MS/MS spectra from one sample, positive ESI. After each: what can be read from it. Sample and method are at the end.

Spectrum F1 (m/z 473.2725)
[86.0965, 100](C5H12N+) [132.1019, 41](C6H14NO2+) [143.1180, 38](C7H15N2O+) [182.1289, 61](C9H16N3O+) [183.1129, 62](C9H15N2O2+)
[189.1234, 21](C8H17N2O3+) [200.1394, 95](C9H18N3O2+) [210.1238, 27](C10H16N3O2+) [211.1078, 23](C10H15N2O3+) [228.1344, 41](C10H18N3O3+)
What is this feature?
Likely formula C20H36N6O7 ([M+H]+, ion C20H37N6O7+). This scan alone may not settle the call. tR 169 s.

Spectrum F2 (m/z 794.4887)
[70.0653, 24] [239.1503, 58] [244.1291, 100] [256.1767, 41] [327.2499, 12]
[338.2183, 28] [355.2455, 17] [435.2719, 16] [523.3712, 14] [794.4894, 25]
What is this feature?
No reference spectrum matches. No confident formula. By mass alone: 70.0653 C4H8N+. tR 170 s.

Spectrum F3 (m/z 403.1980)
[70.0653, 100](C4H8N+) [86.0965, 10](C5H12N+) [125.0710, 72](C6H9N2O+) [130.0651, 6](C9H8N+) [159.0916, 36](C10H11N2+)
[256.1450, 49](C15H18N3O+) [284.1392, 18](C16H18N3O2+) [288.1339, 6](C15H18N3O3+) [289.1180, 32](C15H17N2O4+) [306.1446, 10](C15H20N3O4+ loss of C5H7NO)
Annotation?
[M+H]+ of C20H26N4O5; probably CC(O)C(NC(=O)C(Cc1c[nH]c2ccccc12)NC(=O)C1CCCN1)C(=O)O or a near isomer. Likely class: Carboxylic acids and derivatives. tR 169 s.
Chance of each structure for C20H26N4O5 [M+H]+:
76% CC(O)C(NC(=O)C(Cc1c[nH]c2ccccc12)NC(=O)C1CCCN1)C(=O)O
24% something else

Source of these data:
Species named by the depositors: Mammalia
Instrument: Q Exactive
Study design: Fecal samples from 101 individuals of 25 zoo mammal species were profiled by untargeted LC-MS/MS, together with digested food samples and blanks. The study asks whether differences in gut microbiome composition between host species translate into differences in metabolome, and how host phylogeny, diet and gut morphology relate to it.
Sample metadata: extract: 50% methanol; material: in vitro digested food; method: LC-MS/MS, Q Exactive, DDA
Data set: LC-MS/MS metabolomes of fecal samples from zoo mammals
